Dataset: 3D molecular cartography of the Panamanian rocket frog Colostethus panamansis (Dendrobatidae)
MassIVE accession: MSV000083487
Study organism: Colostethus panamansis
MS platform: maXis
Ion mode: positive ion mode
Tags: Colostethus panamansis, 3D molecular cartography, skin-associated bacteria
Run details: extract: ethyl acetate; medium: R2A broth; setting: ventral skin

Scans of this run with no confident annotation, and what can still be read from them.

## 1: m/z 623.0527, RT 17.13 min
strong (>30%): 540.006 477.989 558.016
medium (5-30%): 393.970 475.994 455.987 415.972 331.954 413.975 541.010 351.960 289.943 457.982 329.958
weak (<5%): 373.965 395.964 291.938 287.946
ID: Ranked ion formulas (unconfirmed): C17H25N2O19P2+ (score 0.08, explains 100%). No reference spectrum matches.

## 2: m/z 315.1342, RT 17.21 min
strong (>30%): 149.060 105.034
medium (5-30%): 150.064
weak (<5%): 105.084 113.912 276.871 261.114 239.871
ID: Ranked ion formulas (unconfirmed): C17H19N2O4+ (score 0.59, explains 74%). If right, neutral C17H18N2O4, [M+H]+. Assuming C17H19N2O4+: assigned ions: 149.060 C9H9O2+, 105.034 C7H5O+. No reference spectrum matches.

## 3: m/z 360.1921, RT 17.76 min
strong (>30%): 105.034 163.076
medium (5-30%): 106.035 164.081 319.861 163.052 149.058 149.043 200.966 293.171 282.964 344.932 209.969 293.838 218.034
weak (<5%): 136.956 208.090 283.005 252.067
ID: Ranked ion formulas (unconfirmed): C19H26N3O4+ (score 0.13, explains 59%). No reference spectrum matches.

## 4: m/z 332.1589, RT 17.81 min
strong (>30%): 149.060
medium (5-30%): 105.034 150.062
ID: Ranked ion formulas (unconfirmed): C17H22N3O4+ (score 0.13, explains 90%). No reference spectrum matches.

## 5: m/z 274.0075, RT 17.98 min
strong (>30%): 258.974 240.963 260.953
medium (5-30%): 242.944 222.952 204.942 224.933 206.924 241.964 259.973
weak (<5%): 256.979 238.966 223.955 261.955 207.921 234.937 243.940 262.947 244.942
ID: Likely inorganic or metal-containing ion. Estimated probability 0.80.

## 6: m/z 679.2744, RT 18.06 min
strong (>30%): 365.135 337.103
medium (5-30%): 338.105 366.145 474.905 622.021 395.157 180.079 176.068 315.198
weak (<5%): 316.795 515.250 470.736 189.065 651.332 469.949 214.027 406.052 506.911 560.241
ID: Ranked ion formulas (unconfirmed): C37H43O12+ (score 0.14, explains 70%). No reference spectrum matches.

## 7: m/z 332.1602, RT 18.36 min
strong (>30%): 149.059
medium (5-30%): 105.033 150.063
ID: Best ion formula, uncertain: C16H27ClNO4+. The call may need more than this one scan. Estimated probability 0.63.
Possible structures for C16H23ClO4 [M+NH4]+ (probability): O=C(OCCOCCOCCCCCCl)c1ccccc1 (in silico), p=12%; none of these, p=88%

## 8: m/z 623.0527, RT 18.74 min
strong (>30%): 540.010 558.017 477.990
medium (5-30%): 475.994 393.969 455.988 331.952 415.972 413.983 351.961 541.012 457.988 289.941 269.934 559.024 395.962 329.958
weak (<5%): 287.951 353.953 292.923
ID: Ranked ion formulas (unconfirmed): C17H25N2O19P2+ (score 0.18, explains 100%). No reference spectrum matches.

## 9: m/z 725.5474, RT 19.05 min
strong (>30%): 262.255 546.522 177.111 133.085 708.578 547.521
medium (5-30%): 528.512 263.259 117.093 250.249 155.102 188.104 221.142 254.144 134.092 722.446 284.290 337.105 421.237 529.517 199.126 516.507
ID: Small ions: 117.093 C6H13O2+. No confident formula. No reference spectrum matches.

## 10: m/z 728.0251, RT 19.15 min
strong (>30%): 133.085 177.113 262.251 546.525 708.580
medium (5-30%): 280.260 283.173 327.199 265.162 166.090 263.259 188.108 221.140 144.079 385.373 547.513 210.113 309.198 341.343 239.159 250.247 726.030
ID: No confident formula. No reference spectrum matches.

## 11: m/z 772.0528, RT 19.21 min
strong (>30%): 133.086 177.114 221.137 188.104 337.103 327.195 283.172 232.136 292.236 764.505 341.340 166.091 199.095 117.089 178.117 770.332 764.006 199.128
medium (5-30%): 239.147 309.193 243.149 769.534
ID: No confident formula. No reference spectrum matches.

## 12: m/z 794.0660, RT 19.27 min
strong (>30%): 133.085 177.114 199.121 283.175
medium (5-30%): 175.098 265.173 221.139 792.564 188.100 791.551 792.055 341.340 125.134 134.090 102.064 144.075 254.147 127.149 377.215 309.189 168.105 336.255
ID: Small ions: 127.149 C9H19+, 125.134 C9H17+. No confident formula. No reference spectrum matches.

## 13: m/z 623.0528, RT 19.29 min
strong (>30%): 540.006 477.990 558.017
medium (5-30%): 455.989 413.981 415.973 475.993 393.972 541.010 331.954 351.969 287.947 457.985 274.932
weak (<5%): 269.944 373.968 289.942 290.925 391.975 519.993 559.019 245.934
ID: Ranked ion formulas (unconfirmed): C17H25N2O19P2+ (score 0.12, explains 100%). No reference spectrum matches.

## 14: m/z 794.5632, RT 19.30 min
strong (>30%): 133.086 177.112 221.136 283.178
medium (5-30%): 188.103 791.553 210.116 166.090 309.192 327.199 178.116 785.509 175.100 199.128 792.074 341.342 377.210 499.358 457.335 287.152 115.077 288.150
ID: Small ions: 115.077 C6H11O2+. No confident formula. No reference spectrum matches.

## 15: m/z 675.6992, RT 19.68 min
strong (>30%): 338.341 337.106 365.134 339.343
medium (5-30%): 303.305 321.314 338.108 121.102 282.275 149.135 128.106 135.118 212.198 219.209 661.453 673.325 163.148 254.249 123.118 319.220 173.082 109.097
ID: Small ions: 135.118 C10H15+, 123.118 C9H15+. No confident formula. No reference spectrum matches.

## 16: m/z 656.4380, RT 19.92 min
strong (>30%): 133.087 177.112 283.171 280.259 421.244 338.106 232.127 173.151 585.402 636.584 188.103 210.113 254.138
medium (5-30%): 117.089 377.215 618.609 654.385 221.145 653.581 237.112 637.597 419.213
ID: Fragment formulas: 585.402 C32H57O9+, 421.244 C20H37O9+, 377.215 C18H33O8+, 283.171 C19H23O2+, 254.138 C13H20NO4+, 210.113 C11H16NO3+. Best ion formula, uncertain: C35H62NO10+. Estimated probability 0.57.

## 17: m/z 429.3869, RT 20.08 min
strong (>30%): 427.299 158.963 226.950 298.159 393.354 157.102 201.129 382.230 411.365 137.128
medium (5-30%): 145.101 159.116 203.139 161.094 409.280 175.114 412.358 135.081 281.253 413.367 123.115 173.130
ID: Precursor loses NH3 to 412.358. No confident formula. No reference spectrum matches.

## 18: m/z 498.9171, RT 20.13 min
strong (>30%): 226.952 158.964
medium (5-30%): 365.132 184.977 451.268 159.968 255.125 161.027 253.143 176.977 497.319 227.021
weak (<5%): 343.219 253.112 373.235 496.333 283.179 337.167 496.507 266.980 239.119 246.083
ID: Likely inorganic or metal-containing ion. This scan alone may not settle the call. Estimated probability 0.78.

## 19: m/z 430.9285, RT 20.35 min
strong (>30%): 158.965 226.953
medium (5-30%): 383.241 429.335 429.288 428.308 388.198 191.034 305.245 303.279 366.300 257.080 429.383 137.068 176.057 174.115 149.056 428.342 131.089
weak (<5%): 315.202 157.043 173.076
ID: Likely inorganic or metal-containing ion. This scan alone may not settle the call. Estimated probability 0.64.
